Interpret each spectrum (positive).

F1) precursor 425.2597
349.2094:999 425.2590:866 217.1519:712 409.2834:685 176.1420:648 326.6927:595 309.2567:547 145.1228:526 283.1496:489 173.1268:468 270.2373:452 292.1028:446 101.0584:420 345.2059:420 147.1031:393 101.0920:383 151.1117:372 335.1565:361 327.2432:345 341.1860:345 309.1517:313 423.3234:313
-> Likely formula C20H38N2O6 ([M+Na]+, ion C20H38N2NaO6+). A better scan would help confirm this. Confidence 0.72. RT 269 s.
Fragment ions: m/z 101.0584 C5H9O2+; m/z 145.1228 C8H17O2+; m/z 147.1031 C7H15O3+; m/z 151.1117 C10H15O+; m/z 173.1268 C8H17N2O2+; m/z 217.1519 C10H21N2O3+; m/z 283.1496 C13H24NaO5+; m/z 309.2567 C18H33N2O2+; m/z 425.2590 C20H38N2NaO6+ (precursor)
Structure candidates for C20H38N2O6 [M+Na]+, most likely first: CCCCCCCCCCCC(=O)N(CCO)CCN(CC(=O)O)CC(=O)O (0.33); CCCCCCCCCCCCN(CCN(CC(=O)O)CC(=O)O)CC(=O)O (0.05); something else (0.62)

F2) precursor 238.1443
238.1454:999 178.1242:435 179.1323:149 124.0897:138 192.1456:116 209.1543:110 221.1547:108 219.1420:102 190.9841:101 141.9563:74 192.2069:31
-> Tentative composition C13H20NO3+. A better scan would help confirm this. Confidence 0.72. RT 269 s.
Fragment ions: m/z 178.1242 C11H16NO+; m/z 238.1454 C13H20NO3+ (precursor)

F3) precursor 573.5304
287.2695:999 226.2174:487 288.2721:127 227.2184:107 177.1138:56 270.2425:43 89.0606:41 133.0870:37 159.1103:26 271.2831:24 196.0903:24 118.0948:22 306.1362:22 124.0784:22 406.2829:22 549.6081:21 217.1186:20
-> Tentative composition C32H69N4O4+. Another ion of the same compound would help confirm this. Confidence 0.58. RT 270 s.
Fragment ions: m/z 226.2174 C14H28NO+; m/z 270.2425 C16H32NO2+; m/z 287.2695 C16H35N2O2+

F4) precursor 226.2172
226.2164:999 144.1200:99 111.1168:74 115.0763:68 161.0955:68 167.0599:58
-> Tentative composition C14H28NO+. Another ion of the same compound would help confirm this. RT 271 s.

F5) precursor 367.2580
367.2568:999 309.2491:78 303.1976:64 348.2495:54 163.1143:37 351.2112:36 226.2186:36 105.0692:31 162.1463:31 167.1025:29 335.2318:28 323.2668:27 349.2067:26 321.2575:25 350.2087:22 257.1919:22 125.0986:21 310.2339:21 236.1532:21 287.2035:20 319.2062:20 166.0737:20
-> Composition C18H36N2NaO4+; not identified further. Another ion of the same compound would help confirm this. RT 273 s.

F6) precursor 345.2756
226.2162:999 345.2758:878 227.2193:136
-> Likely formula C18H36N2O4 ([M+H]+, ion C18H37N2O4+). A better scan would help confirm this. Confidence 0.92. RT 274 s.
Fragment ions: m/z 226.2162 C14H28NO+; m/z 345.2758 C18H37N2O4+ (precursor)
Structure candidates for C18H36N2O4 [M+H]+, most likely first: CCCCCCCCCCCC(=O)NCCN(CCO)CC(=O)O (0.46); something else (0.54)

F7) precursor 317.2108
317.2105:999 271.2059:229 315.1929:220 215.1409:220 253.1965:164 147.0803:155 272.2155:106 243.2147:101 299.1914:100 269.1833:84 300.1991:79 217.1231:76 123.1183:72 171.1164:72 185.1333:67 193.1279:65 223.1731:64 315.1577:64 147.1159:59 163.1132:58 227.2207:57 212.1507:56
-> Composition C20H29O3+; not identified further. RT 275 s.

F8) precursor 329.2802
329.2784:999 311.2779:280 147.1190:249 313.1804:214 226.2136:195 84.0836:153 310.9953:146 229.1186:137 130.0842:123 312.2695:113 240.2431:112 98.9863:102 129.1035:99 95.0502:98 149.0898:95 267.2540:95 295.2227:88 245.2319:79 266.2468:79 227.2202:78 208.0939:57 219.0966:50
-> Tentative composition C18H37N2O3+. Another ion of the same compound would help confirm this. RT 276 s.

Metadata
Species: Homo sapiens
Acquired on: maXis
Preparation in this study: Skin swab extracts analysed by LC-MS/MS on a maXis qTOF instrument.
Run details: material: skin swab extract
Title: skin swabs
